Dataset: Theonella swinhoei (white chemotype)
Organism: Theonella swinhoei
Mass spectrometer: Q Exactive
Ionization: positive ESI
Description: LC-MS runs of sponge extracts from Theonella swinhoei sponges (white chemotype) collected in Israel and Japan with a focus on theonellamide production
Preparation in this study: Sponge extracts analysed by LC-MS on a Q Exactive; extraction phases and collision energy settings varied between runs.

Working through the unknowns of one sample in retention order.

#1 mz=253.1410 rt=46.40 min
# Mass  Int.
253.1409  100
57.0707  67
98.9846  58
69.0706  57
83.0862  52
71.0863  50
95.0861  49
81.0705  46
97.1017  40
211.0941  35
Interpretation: Small ions: 97.1017 C7H13+, 95.0861 C7H11+, 83.0862 C6H11+, 81.0705 C6H9+, 71.0863 C5H11+, 69.0706 C5H9+, 57.0707 C4H9+.

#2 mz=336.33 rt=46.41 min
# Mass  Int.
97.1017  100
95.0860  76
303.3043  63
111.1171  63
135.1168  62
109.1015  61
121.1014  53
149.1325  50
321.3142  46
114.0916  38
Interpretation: Small ions: 135.1168 C10H15+, 121.1014 C9H13+, 114.0916 C6H12NO+, 111.1171 C8H15+, 109.1015 C8H13+, 97.1017 C7H13+, 95.0860 C7H11+.

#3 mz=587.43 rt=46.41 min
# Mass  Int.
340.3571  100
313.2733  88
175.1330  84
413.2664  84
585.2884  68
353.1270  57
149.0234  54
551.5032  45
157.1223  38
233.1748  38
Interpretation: Not annotated.

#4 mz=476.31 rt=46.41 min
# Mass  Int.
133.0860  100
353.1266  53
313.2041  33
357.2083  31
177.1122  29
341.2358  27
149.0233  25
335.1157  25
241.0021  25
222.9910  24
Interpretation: Unknown.

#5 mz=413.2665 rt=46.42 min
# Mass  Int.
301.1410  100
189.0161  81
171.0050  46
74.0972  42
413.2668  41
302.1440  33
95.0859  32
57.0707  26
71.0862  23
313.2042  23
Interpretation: Small ions: 95.0859 C7H11+, 74.0972 C4H12N+, 71.0862 C5H11+, 57.0707 C4H9+.

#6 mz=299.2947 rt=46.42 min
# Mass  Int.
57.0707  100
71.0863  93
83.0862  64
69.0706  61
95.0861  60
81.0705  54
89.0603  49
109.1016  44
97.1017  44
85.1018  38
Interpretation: Small ions: 97.1017 C7H13+, 95.0861 C7H11+, 89.0603 C4H9O2+, 85.1018 C6H13+, 83.0862 C6H11+, 81.0705 C6H9+, 71.0863 C5H11+, 69.0706 C5H9+. Commonly read as 89.0603 (polyethylene glycol unit), though other structures fit.

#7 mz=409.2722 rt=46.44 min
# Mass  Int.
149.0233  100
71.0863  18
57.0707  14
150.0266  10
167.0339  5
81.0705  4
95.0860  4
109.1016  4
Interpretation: Small ions: 71.0863 C5H11+, 57.0707 C4H9+.

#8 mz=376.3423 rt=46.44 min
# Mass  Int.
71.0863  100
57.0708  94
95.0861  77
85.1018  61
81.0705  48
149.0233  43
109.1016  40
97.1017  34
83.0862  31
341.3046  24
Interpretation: Small ions: 109.1016 C8H13+, 97.1017 C7H13+, 95.0861 C7H11+, 85.1018 C6H13+, 83.0862 C6H11+, 81.0705 C6H9+, 71.0863 C5H11+.

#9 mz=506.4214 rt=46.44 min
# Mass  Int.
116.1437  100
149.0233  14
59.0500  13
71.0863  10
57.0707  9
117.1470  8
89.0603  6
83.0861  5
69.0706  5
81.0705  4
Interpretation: Small ions: 116.1437 C7H18N+, 89.0603 C4H9O2+, 71.0863 C5H11+, 59.0500 C3H7O+.

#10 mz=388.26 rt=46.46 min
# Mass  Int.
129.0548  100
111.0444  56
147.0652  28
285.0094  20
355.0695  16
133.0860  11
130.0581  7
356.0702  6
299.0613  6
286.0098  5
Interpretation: Small ions: 129.0548 C6H9O3+, 111.0444 C6H7O2+.

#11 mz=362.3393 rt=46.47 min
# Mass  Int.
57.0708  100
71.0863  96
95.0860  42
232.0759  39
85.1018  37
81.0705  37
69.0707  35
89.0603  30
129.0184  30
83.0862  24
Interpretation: Small ions: 95.0860 C7H11+, 89.0603 C4H9O2+, 85.1018 C6H13+, 83.0862 C6H11+, 81.0705 C6H9+, 71.0863 C5H11+, 69.0707 C5H9+. Commonly read as 89.0603 (polyethylene glycol unit), though other structures fit.

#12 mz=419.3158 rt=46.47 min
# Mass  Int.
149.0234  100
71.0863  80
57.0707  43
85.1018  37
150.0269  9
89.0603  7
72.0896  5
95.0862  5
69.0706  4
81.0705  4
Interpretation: Small ions: 89.0603 C4H9O2+, 85.1018 C6H13+, 71.0863 C5H11+.

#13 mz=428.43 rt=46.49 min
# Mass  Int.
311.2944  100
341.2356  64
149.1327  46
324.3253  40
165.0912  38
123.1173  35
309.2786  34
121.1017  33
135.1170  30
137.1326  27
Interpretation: Small ions: 149.1327 C11H17+, 137.1326 C10H17+, 135.1170 C10H15+, 123.1173 C9H15+, 121.1017 C9H13+.

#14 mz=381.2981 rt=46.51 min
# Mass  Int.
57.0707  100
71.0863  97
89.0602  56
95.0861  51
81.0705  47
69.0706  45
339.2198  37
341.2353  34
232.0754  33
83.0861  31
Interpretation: Small ions: 95.0861 C7H11+, 89.0602 C4H9O2+, 83.0861 C6H11+, 81.0705 C6H9+, 71.0863 C5H11+, 69.0706 C5H9+, 57.0707 C4H9+. Commonly read as 89.0602 (polyethylene glycol unit), though other structures fit.

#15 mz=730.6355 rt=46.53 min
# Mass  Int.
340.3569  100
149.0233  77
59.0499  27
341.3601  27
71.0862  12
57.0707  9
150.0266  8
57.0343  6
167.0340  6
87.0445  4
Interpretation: Small ions: 71.0862 C5H11+, 59.0499 C3H7O+, 57.0707 C4H9+, 57.0343 C3H5O+.

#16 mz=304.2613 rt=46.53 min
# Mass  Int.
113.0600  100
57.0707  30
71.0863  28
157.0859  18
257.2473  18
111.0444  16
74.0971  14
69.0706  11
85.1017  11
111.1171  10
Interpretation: Small ions: 111.1171 C8H15+, 85.1017 C6H13+, 74.0971 C4H12N+, 71.0863 C5H11+, 69.0706 C5H9+, 57.0707 C4H9+.

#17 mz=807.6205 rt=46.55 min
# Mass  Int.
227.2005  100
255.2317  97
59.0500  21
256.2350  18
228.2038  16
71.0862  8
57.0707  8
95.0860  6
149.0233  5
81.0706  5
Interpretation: Small ions: 95.0860 C7H11+, 71.0862 C5H11+, 59.0500 C3H7O+, 57.0707 C4H9+.

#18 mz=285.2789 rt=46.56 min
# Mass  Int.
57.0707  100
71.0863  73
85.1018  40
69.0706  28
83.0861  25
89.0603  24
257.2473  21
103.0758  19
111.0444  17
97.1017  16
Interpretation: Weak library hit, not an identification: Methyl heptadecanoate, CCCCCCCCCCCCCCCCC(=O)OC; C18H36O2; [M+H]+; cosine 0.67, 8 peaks. Small ions: 103.0758 C5H11O2+, 97.1017 C7H13+, 89.0603 C4H9O2+, 85.1018 C6H13+, 83.0861 C6H11+, 71.0863 C5H11+, 69.0706 C5H9+, 57.0707 C4H9+. Commonly read as 89.0603 (polyethylene glycol unit), though other structures fit.

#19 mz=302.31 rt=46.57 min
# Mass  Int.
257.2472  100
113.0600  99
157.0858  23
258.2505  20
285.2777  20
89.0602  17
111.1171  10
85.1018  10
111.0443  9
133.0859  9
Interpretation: Small ions: 89.0602 C4H9O2+, 85.1018 C6H13+. Commonly read as 89.0602 (polyethylene glycol unit), though other structures fit.

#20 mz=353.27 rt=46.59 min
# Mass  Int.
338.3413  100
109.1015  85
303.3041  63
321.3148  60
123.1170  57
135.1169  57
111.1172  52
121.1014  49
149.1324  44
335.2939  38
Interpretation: Small ions: 135.1169 C10H15+, 123.1170 C9H15+, 121.1014 C9H13+, 111.1172 C8H15+, 109.1015 C8H13+.

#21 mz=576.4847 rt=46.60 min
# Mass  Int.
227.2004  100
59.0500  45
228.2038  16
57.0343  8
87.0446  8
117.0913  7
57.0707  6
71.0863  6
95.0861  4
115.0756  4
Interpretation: Small ions: 117.0913 C6H13O2+, 87.0446 C4H7O2+, 71.0863 C5H11+, 59.0500 C3H7O+, 57.0707 C4H9+, 57.0343 C3H5O+.

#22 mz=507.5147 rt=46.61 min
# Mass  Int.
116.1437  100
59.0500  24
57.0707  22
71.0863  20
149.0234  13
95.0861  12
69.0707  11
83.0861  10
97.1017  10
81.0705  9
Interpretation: Small ions: 116.1437 C7H18N+, 97.1017 C7H13+, 95.0861 C7H11+, 83.0861 C6H11+, 81.0705 C6H9+, 71.0863 C5H11+, 69.0707 C5H9+, 59.0500 C3H7O+.

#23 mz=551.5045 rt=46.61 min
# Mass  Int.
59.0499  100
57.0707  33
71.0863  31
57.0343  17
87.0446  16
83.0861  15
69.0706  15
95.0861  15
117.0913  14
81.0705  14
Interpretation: Small ions: 117.0913 C6H13O2+, 95.0861 C7H11+, 87.0446 C4H7O2+, 83.0861 C6H11+, 81.0705 C6H9+, 71.0863 C5H11+, 69.0706 C5H9+, 59.0499 C3H7O+, 57.0707 C4H9+, 57.0343 C3H5O+.

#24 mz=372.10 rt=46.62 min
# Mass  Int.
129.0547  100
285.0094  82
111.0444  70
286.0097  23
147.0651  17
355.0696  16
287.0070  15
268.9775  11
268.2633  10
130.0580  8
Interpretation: Small ions: 129.0547 C6H9O3+, 111.0444 C6H7O2+.

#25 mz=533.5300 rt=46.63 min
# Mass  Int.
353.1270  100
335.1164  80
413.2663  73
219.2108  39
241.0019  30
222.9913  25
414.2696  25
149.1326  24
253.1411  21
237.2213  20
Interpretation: Small ions: 149.1326 C11H17+.

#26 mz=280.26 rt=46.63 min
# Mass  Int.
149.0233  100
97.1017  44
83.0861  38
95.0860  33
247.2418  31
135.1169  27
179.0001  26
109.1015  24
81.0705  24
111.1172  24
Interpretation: Not annotated.

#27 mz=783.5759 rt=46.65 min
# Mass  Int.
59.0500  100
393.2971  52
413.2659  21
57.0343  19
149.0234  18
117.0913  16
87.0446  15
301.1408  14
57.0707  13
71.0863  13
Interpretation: Small ions: 117.0913 C6H13O2+, 87.0446 C4H7O2+, 71.0863 C5H11+, 59.0500 C3H7O+, 57.0707 C4H9+, 57.0343 C3H5O+.

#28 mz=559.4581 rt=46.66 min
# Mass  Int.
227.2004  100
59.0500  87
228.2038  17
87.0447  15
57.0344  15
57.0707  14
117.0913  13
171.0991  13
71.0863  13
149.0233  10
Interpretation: Small ions: 117.0913 C6H13O2+, 87.0447 C4H7O2+, 71.0863 C5H11+, 59.0500 C3H7O+, 57.0707 C4H9+.

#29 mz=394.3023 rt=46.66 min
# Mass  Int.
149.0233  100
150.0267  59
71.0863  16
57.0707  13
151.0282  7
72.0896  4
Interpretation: Small ions: 71.0863 C5H11+, 57.0707 C4H9+.

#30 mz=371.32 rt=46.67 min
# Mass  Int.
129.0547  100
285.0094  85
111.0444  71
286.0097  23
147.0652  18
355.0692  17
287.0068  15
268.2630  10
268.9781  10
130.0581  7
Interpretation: Small ions: 129.0547 C6H9O3+, 111.0444 C6H7O2+.

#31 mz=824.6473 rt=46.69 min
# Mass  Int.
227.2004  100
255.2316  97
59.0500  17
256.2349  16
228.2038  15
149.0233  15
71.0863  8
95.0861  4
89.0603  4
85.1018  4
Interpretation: Small ions: 71.0863 C5H11+, 59.0500 C3H7O+.

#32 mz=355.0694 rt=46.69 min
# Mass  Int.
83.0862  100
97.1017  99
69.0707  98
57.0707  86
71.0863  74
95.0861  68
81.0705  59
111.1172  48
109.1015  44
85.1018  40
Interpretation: Small ions: 111.1172 C8H15+, 109.1015 C8H13+, 97.1017 C7H13+, 95.0861 C7H11+, 85.1018 C6H13+, 83.0862 C6H11+, 81.0705 C6H9+, 71.0863 C5H11+, 69.0707 C5H9+, 57.0707 C4H9+.

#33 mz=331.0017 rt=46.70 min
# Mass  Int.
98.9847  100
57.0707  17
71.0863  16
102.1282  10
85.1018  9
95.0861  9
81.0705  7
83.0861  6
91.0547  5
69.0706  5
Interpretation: Small ions: 102.1282 C6H16N+, 95.0861 C7H11+, 91.0547 C7H7+, 85.1018 C6H13+, 83.0861 C6H11+, 81.0705 C6H9+, 71.0863 C5H11+.

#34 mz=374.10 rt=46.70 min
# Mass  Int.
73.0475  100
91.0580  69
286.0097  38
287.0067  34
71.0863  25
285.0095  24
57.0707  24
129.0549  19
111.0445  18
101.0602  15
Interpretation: Small ions: 129.0549 C6H9O3+, 111.0445 C6H7O2+, 101.0602 C5H9O2+, 71.0863 C5H11+, 57.0707 C4H9+.
